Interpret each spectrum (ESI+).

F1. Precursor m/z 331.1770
strong (>30%): 119.0871 [C9H11+]
medium (5-30%): 81.0700 [C6H9+] 91.0541 [C7H7+] 107.0830 120.0893 135.0791 151.0789 153.0887 179.1049 [C11H15O2+ loss of C5H12O5] 197.1459
Annotation: Best ion formula, uncertain: C16H27O7+. Confidence 0.63. RT = 413 s

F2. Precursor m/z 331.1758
strong (>30%): 121.1002
medium (5-30%): 81.0694 [C6H9+] 93.0703 [C7H9+] 105.0684 [C8H9+] 107.0846 [C8H11+] 109.0654 [C7H9O+] 119.0866 [C9H11+] 135.0772 151.0748 [C9H11O2+ loss of C7H16O5] 159.1163 [C12H15+ loss of C4H12O7]
Annotation: Best ion formula, uncertain: C16H27O7+. The call may need more than this one scan. Confidence 0.56. RT = 642 s

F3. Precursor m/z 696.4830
strong (>30%): 301.2142 [C20H29O2+] 319.2234 [C20H31O3+]
medium (5-30%): 119.0837 [C9H11+] 121.1022 161.1311 [C12H17+] 208.1362 255.2096 [C19H27+] 283.2012 299.2002 [C20H27O2+] 302.2149
Annotation: Best ion formula, uncertain: C42H66NO7+. Confidence 0.58. RT = 1457 s

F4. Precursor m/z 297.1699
strong (>30%): 119.0848 [C9H11+ loss of C7H14O5]
medium (5-30%): 69.0730 91.0552 [C7H7+] 93.0693 [C7H9+] 105.0667 120.0900 143.0989 145.0998 159.0835 195.1144 [C15H15+ loss of CH10O5]
Annotation: Best ion formula, uncertain: C16H25O5+. Confidence 0.82. RT = 999 s

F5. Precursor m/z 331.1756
strong (>30%): 93.0697 [C7H9+] 107.0839 [C8H11+] 119.0853 [C9H11+] 121.1029 135.0795
medium (5-30%): 81.0697 [C6H9+] 105.0706 [C8H9+] 147.0829 159.1230 161.0962 [C11H13O+ loss of C5H14O6]
Annotation: Best ion formula, uncertain: C16H27O7+. The call may need more than this one scan. Confidence 0.55. RT = 612 s

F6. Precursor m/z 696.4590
strong (>30%): 301.2154 [C20H29O2+]
medium (5-30%): 81.0686 [C6H9+] 121.1004 123.1162 [C9H15+] 135.1163 [C10H15+] 153.0873 165.1265 [C11H17O+] 255.2075 [C19H27+] 302.2478 [C20H32NO+] 319.2307
Annotation: Best ion formula, uncertain: C38H67NO8P+. Confidence 0.64. RT = 1457 s

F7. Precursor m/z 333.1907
strong (>30%): 121.1016 135.0804 161.0957 [C11H13O+ loss of C5H16O6]
medium (5-30%): 93.0692 [C7H9+] 105.0686 [C8H9+] 107.0859 [C8H11+] 109.0636 [C7H9O+] 119.0847 [C9H11+] 123.0836 147.1166 [C11H15+ loss of C5H14O7]
Annotation: Best ion formula, uncertain: C16H29O7+. Confidence 0.60. RT = 701 s

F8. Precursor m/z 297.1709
strong (>30%): 213.1255 [C15H17O+ loss of CH8O4]
medium (5-30%): 83.0502 [C5H7O+] 105.0685 [C8H9+ loss of C8H16O5] 107.0792 119.0860 [C9H11+ loss of C7H14O5] 145.1033 157.1014 [C12H13+ loss of C4H12O5] 185.1321 [C14H17+ loss of C2H8O5] 195.1141 214.1299
Annotation: Best ion formula, uncertain: C16H25O5+. Confidence 0.58. RT = 734 s

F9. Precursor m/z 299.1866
strong (>30%): 213.1263 [C15H17O+ loss of CH10O4]
medium (5-30%): 93.0718 105.0708 [C8H9+ loss of C8H18O5] 119.0853 [C9H11+ loss of C7H16O5] 145.1012 157.1014 [C12H13+ loss of C4H14O5] 159.1161 [C12H15+ loss of C4H12O5] 185.1337 [C14H17+ loss of C2H10O5] 195.1130 214.1321
Annotation: Best ion formula, uncertain: C16H27O5+. A better scan would help confirm this. Confidence 0.74. RT = 690 s

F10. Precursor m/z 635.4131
strong (>30%): 121.1008 299.1993 [C20H27O2+] 301.2159 [C20H29O2+] 317.2083 [C20H29O3+] 319.2263 [C20H31O3+]
medium (5-30%): 123.1159 [C9H15+] 197.1185 [C11H17O3+] 243.1380 [C16H19O2+] 253.1942 [C19H25+] 300.2037
Annotation: Best ion formula, uncertain: C36H59O9+. Confidence 0.60. RT = 1016 s

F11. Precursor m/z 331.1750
strong (>30%): 93.0692 [C7H9+] 119.0857 [C9H11+] 121.1006 135.0800
medium (5-30%): 105.0686 [C8H9+] 107.0866 [C8H11+] 147.0796 [C10H11O+ loss of C6H16O6] 151.0753 [C9H11O2+ loss of C7H16O5] 159.0800 [C11H11O+ loss of C5H16O6] 213.1287 [C15H17O+ loss of CH10O6]
Annotation: Best ion formula, uncertain: C16H27O7+. The call may need more than this one scan. Confidence 0.55. RT = 866 s

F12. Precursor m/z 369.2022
strong (>30%): 121.0996
medium (5-30%): 81.0704 [C6H9+] 93.0686 105.0693 [C8H9+] 119.0868 [C9H11+] 135.0816 141.0904 [C8H13O2+] 147.0797 147.1123 161.1327 [C12H17+]
Annotation: Best ion formula, uncertain: C21H30NaO4+. Confidence 0.69. RT = 765 s.
Candidates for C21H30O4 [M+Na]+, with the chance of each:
- Corticosterone, CC12CCC(=O)C=C1CCC1C2C(O)CC2(C)C(C(=O)CO)CCC12 21%
- none of these 79%

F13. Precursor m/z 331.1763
strong (>30%): 93.0711 [C7H9+] 121.1008
medium (5-30%): 81.0702 [C6H9+] 95.0477 [C6H7O+] 107.0882 109.0995 [C8H13+] 119.0849 [C9H11+] 135.0783 159.1140 189.1262 [C13H17O+ loss of C3H10O6]
Annotation: Best ion formula, uncertain: C16H27O7+. The call may need more than this one scan. Confidence 0.51. RT = 1030 s

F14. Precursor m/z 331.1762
strong (>30%): 93.0689 [C7H9+] 105.0679 [C8H9+] 107.0832 119.0852 [C9H11+] 121.1015 135.0807 151.1093 203.1039
medium (5-30%): 69.0694 [C5H9+] 151.0784
Annotation: Best ion formula, uncertain: C16H27O7+. The call may need more than this one scan. Confidence 0.54. RT = 776 s

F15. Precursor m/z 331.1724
strong (>30%): 93.0687 [C7H9+] 119.0852 [C9H11+] 121.0644 [C8H9O+] 121.1007 133.1011 [C10H13+ loss of C6H14O7] 135.0797 137.0596 [C8H9O2+ loss of C8H18O5] 137.0954 [C9H13O+ loss of C7H14O6] 151.1114 [C10H15O+ loss of C6H12O6] 165.0902 [C10H13O2+ loss of C6H14O5]
Annotation: Best ion formula, uncertain: C16H27O7+. The call may need more than this one scan. Confidence 0.63. RT = 803 s

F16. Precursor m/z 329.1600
strong (>30%): 93.0699 [C7H9+] 105.0693 [C8H9+] 133.0644 [C9H9O+ loss of C7H16O6] 135.0795 151.0754 [C9H11O2+ loss of C7H14O5]
medium (5-30%): 91.0517 107.0851 [C8H11+] 119.0850 [C9H11+] 177.0921 [C11H13O2+ loss of C5H12O5] 311.1627
Annotation: Best ion formula, uncertain: C16H25O7+. Confidence 0.60. RT = 707 s

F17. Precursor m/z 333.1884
strong (>30%): 119.0857 [C9H11+] 121.1009
medium (5-30%): 93.0704 [C7H9+] 105.0690 [C8H9+] 120.0894 122.1041 135.0807 145.1016 151.0745 [C9H11O2+ loss of C7H18O5]
weak (<5%): 91.0546 [C7H7+]
Annotation: Best ion formula, uncertain: C16H29O7+. Confidence 0.51. RT = 663 s

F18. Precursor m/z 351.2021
strong (>30%): 121.1010
medium (5-30%): 79.0531 [C6H7+] 93.0704 [C7H9+] 95.0878 105.0705 [C8H9+] 119.0851 [C9H11+] 122.1049 151.0782 159.1176 [C12H15+ loss of C10H12N2O2] 165.0913 [C10H13O2+ loss of C12H14N2]
Annotation: Best ion formula, uncertain: C22H27N2O2+. A better scan would help confirm this. Confidence 0.82. RT = 677 s

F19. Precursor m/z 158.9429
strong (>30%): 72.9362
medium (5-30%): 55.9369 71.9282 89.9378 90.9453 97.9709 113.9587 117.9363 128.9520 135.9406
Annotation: Likely inorganic or metal-containing ion. Confidence 0.80. RT = 1663 s

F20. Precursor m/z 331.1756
strong (>30%): 121.1005
medium (5-30%): 69.0674 83.0495 [C5H7O+] 91.0549 [C7H7+] 93.0681 [C7H9+] 105.0689 [C8H9+] 119.0865 [C9H11+] 122.1044
weak (<5%): 111.0416 169.0976
Annotation: Best ion formula, uncertain: C16H27O7+. The call may need more than this one scan. Confidence 0.63. RT = 960 s

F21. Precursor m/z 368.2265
strong (>30%): 93.0687 [C7H9+] 119.0859 [C9H11+] 121.0998 123.1168 [C9H15+] 137.0602 [C8H9O2+] 137.0940 159.1145 165.0941 193.0863 [C11H13O3+ loss of C5H21NO5] 229.1200
Annotation: Best ion formula, uncertain: C16H34NO8+. The call may need more than this one scan. Confidence 0.56. RT = 598 s

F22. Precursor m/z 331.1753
strong (>30%): 93.0708 [C7H9+] 121.1007 135.0806
medium (5-30%): 91.0537 [C7H7+] 107.0845 [C8H11+] 109.0654 [C7H9O+] 119.0850 [C9H11+] 159.1192 175.1080 187.1098 [C13H15O+ loss of C3H12O6]
Annotation: Best ion formula, uncertain: C16H27O7+. The call may need more than this one scan. Confidence 0.57. RT = 697 s

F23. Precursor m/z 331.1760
strong (>30%): 119.0865 [C9H11+]
medium (5-30%): 69.0693 [C5H9+] 91.0554 [C7H7+] 93.0696 [C7H9+] 105.0700 [C8H9+] 120.0902 121.1019 135.0822 161.0931
weak (<5%): 107.0863 [C8H11+]
Annotation: C16H27O7+; most likely C16H26O7 as [M+H]+. No structure assigned. Confidence 0.72. RT = 728 s

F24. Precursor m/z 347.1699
strong (>30%): 81.0704 [C6H9+] 93.0688 [C7H9+] 109.0658 [C7H9O+] 123.0781 127.0757 [C7H11O2+] 137.0600 [C8H9O2+] 153.0906 [C9H13O2+ loss of C7H14O6] 155.0701 [C8H11O3+ loss of C8H16O5] 197.0793 [C10H13O4+ loss of C6H14O4] 329.1699
Annotation: Best ion formula, uncertain: C16H27O8+. Confidence 0.51. RT = 745 s

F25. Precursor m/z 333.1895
strong (>30%): 121.1013
medium (5-30%): 79.0518 93.0713 [C7H9+] 99.0796 [C6H11O+] 119.0849 [C9H11+] 121.0639 [C8H9O+] 122.1027 135.0821 145.1038 157.0996 [C12H13+ loss of C4H16O7]
Annotation: Best ion formula, uncertain: C16H29O7+. Confidence 0.51. RT = 490 s

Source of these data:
Sample origin: Eremophila foliosissima
Instrument: micrOTOF-Q II
Sample: material: leaf extract; phylogenetic clade: h12; setting: eremean
Project: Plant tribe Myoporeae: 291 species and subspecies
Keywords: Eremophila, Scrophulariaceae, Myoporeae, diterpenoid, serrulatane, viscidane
